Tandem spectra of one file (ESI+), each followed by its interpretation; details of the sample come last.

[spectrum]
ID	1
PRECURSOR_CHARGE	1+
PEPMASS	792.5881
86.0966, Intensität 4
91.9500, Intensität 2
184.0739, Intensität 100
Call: C46H83NO7P+; most likely C46H82NO7P as [M+H]+. No structure assigned. Eluted at 9.7 min. Energy setting: 27.5.
Annotated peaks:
  m/z 86.0966 C5H12N+
  m/z 184.0739 C5H15NO4P+

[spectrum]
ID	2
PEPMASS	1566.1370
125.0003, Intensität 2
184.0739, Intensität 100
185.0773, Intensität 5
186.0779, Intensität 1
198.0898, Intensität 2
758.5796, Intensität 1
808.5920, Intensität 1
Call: Tentative composition C86H164N2NaO16P2+. Eluted at 9.7 min. Energy setting: 27.5.

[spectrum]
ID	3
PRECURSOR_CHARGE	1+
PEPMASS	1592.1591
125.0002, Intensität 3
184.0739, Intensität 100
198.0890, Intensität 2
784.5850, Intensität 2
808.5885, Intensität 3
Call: Tentative composition C90H165N2O16P2+. Eluted at 9.7 min. Energy setting: 27.5.
Annotated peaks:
  m/z 184.0739 C5H15NO4P+

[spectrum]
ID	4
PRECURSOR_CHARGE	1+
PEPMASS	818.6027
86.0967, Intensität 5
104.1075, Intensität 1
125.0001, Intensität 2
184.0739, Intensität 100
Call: C48H85NO7P+; most likely C48H84NO7P as [M+H]+. No structure assigned. Eluted at 9.7 min. Energy setting: 27.5.
Annotated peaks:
  m/z 86.0967 C5H12N+
  m/z 184.0739 C5H15NO4P+

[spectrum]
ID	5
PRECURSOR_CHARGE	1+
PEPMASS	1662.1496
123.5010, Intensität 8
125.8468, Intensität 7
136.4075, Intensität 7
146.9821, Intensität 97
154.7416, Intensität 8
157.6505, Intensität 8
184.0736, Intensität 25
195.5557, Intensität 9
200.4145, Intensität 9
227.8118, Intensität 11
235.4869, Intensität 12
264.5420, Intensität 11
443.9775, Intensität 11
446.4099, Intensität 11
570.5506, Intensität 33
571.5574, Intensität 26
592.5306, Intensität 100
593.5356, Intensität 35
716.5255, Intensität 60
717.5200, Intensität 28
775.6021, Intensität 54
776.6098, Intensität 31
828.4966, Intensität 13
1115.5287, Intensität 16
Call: Tentative composition C94H164N2NaO16P2+. This ion alone may not settle the call. Much of the strong signal is not assigned to this ion. Eluted at 9.7 min. Energy setting: 27.5.

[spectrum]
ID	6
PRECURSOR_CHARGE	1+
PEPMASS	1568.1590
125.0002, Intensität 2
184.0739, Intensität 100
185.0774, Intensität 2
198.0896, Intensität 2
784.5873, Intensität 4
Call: Likely the lipid PC 36:3 (C44H82NO8P, [2M+H]+). This ion alone may not settle the call. Eluted at 9.7 min. Energy setting: 27.5.
Annotated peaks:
  m/z 184.0739 C5H15NO4P+

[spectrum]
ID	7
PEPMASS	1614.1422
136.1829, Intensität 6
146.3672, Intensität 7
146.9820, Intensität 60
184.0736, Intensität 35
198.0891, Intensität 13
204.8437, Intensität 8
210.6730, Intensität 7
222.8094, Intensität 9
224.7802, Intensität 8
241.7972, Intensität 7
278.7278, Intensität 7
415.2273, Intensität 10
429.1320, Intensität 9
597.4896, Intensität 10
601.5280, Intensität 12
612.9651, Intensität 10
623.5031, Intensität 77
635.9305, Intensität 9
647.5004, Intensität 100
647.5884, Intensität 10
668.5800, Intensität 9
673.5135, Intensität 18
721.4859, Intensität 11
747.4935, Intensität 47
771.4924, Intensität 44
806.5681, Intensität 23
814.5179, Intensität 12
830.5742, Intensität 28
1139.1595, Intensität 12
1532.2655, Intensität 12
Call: The ion is C90H164N2NaO16P2+. This ion alone may not settle the call. Much of the strong signal is not assigned to this ion. Eluted at 9.7 min. Energy setting: 27.5.

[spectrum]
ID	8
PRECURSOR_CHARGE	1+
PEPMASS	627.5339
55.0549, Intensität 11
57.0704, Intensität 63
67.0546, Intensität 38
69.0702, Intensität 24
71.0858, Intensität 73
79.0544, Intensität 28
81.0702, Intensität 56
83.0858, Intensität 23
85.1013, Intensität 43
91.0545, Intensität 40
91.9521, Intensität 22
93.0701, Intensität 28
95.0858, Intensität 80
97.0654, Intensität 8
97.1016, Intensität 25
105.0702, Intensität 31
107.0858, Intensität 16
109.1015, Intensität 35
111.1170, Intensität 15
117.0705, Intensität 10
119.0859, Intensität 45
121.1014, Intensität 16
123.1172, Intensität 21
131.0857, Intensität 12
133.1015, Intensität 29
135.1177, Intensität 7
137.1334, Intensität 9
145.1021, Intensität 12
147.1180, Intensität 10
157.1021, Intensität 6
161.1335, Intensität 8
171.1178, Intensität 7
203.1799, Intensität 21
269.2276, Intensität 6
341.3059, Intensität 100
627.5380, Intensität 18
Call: Tentative composition C41H71O4+. Eluted at 9.8 min. Energy setting: 27.5.
Annotated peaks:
  m/z 55.0549 C4H7+
  m/z 57.0704 C4H9+
  m/z 67.0546 C5H7+
  m/z 69.0702 C5H9+
  m/z 71.0858 C5H11+
  m/z 79.0544 C6H7+
  m/z 81.0702 C6H9+
  m/z 83.0858 C6H11+
  m/z 85.1013 C6H13+
  m/z 91.0545 C7H7+
  m/z 93.0701 C7H9+
  m/z 95.0858 C7H11+
  m/z 97.0654 C6H9O+
  m/z 97.1016 C7H13+
  m/z 105.0702 C8H9+
  m/z 107.0858 C8H11+
  m/z 109.1015 C8H13+
  m/z 111.1170 C8H15+
  m/z 117.0705 C9H9+
  m/z 119.0859 C9H11+
  m/z 121.1014 C9H13+
  m/z 123.1172 C9H15+
  m/z 131.0857 C10H11+
  m/z 133.1015 C10H13+
  m/z 135.1177 C10H15+
  m/z 137.1334 C10H17+
  m/z 145.1021 C11H13+
  m/z 147.1180 C11H15+
  m/z 157.1021 C12H13+
  m/z 161.1335 C12H17+
  m/z 171.1178 C13H15+
  m/z 203.1799 C15H23+
  m/z 269.2276 C20H29+
  m/z 341.3059 C21H41O3+
  m/z 627.5380 C41H71O4+ precursor

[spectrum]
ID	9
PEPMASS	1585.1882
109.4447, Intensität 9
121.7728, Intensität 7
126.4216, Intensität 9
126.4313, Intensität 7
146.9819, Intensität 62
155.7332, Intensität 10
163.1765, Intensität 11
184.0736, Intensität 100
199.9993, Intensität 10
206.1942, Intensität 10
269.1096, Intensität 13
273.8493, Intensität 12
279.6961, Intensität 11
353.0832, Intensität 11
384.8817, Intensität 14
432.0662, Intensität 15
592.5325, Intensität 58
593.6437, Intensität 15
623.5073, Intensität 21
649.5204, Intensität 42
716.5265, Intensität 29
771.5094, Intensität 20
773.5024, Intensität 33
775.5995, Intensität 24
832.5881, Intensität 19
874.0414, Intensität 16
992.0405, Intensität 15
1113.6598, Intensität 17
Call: Tentative composition C88H168N3O16P2+. This ion alone may not settle the call. Much of the strong signal is not assigned to this ion. Eluted at 9.8 min. Energy setting: 27.5.

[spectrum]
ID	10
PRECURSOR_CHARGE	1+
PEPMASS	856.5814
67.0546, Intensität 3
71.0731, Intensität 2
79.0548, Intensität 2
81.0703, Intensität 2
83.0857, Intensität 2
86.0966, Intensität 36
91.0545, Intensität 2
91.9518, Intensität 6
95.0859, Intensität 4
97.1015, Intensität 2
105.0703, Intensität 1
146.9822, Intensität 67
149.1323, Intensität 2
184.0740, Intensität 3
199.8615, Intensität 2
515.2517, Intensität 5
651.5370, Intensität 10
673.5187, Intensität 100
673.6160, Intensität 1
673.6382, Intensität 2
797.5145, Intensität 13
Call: C48H84NNaO8P+; most likely C48H84NO8P as [M+Na]+. No structure assigned. Class: Glycerophospholipids. Eluted at 9.8 min. Energy setting: 27.5.
Annotated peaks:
  m/z 86.0966 C5H12N+
  m/z 146.9822 C2H5NaO4P+
  m/z 515.2517 C27H41NaO6P+
  m/z 797.5145 C45H75NaO8P+ (loss of C3H9N)

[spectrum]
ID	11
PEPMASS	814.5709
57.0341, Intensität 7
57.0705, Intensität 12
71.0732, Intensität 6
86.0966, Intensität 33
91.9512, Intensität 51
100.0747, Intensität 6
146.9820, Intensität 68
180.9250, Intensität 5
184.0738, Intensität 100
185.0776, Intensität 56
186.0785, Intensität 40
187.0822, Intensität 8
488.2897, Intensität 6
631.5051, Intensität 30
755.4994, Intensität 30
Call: Tentative composition C46H82NNaO7P+. This scan alone may not settle the call. Eluted at 9.8 min. Energy setting: 27.5.
Annotated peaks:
  m/z 57.0341 C3H5O+
  m/z 57.0705 C4H9+
  m/z 86.0966 C5H12N+
  m/z 100.0747 C5H10NO+
  m/z 146.9820 C2H5NaO4P+
  m/z 185.0776 C7H14NaO4+
  m/z 488.2897 C26H44NNaO4P+
  m/z 755.4994 C43H73NaO7P+ (loss of C3H9N)

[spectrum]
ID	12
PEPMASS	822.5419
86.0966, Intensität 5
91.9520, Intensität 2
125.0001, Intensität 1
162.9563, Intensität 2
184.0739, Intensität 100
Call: Likely the lipid PC 36:3 (C44H82NO8P, [M+K]+). This ion alone may not settle the call. The spectrum may be mixed. Eluted at 9.9 min. Energy setting: 27.5.
Annotated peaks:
  m/z 86.0966 C5H12N+

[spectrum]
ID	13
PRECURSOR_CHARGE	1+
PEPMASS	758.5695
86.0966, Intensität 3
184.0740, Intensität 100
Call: Likely the lipid PC 34:2 (C42H80NO8P, [M+H]+). Eluted at 9.9 min. Energy setting: 27.5.
Annotated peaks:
  m/z 184.0740 C5H15NO4P+

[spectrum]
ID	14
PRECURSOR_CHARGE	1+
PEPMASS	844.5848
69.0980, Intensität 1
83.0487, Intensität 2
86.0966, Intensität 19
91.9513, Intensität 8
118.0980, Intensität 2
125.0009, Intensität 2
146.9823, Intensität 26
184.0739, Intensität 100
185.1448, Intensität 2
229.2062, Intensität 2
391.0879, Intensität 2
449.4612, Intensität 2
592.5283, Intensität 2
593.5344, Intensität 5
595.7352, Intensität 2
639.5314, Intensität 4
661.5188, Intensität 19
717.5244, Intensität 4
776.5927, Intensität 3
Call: Tentative composition C49H83NO8P+. Eluted at 9.9 min. Energy setting: 27.5.
Annotated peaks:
  m/z 86.0966 C5H12N+
  m/z 184.0739 C5H15NO4P+
  m/z 593.5344 C41H69O2+
  m/z 717.5244 C43H74O6P+

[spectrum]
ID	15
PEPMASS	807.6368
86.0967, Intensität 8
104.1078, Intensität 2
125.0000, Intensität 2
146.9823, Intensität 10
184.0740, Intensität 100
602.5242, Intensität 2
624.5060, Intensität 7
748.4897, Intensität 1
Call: Tentatively the lipid SM 42:5;O2 (C47H87N2O6P, [M+H]+). Eluted at 9.9 min. Energy setting: 27.5.
Annotated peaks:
  m/z 86.0967 C5H12N+
  m/z 184.0740 C5H15NO4P+

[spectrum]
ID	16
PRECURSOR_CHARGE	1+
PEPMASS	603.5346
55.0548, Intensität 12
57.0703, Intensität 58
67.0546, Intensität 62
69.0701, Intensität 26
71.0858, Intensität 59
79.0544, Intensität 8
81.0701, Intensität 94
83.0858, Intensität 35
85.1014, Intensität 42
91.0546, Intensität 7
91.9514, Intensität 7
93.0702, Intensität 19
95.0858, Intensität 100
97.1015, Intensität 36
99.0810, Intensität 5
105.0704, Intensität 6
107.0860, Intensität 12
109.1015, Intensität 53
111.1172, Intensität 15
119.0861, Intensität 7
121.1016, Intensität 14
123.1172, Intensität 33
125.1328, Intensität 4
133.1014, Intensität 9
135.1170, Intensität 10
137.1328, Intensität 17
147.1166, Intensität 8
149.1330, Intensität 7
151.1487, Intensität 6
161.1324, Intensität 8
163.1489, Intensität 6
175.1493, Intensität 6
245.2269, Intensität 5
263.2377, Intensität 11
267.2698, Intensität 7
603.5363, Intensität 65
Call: C39H71O4+; most likely C39H72O5 as [M+H-H2O]+. No structure assigned. Eluted at 9.9 min. Energy setting: 27.5.
Annotated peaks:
  m/z 55.0548 C4H7+
  m/z 57.0703 C4H9+
  m/z 67.0546 C5H7+
  m/z 69.0701 C5H9+
  m/z 71.0858 C5H11+
  m/z 79.0544 C6H7+
  m/z 81.0701 C6H9+
  m/z 83.0858 C6H11+
  m/z 85.1014 C6H13+
  m/z 91.0546 C7H7+
  m/z 93.0702 C7H9+
  m/z 95.0858 C7H11+
  m/z 97.1015 C7H13+
  m/z 99.0810 C6H11O+
  m/z 105.0704 C8H9+
  m/z 107.0860 C8H11+
  m/z 109.1015 C8H13+
  m/z 111.1172 C8H15+
  m/z 119.0861 C9H11+
  m/z 121.1016 C9H13+
  m/z 123.1172 C9H15+
  m/z 133.1014 C10H13+
  m/z 135.1170 C10H15+
  m/z 137.1328 C10H17+
  m/z 147.1166 C11H15+
  m/z 149.1330 C11H17+
  m/z 151.1487 C11H19+
  m/z 161.1324 C12H17+
  m/z 163.1489 C12H19+
  m/z 175.1493 C13H19+
  m/z 245.2269 C18H29+
  m/z 263.2377 C18H31O+
  m/z 267.2698 C18H35O+
  m/z 603.5363 C39H71O4+ precursor

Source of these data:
Mass spectrometer: Thermo Q Exactive Orbitrap
Sample: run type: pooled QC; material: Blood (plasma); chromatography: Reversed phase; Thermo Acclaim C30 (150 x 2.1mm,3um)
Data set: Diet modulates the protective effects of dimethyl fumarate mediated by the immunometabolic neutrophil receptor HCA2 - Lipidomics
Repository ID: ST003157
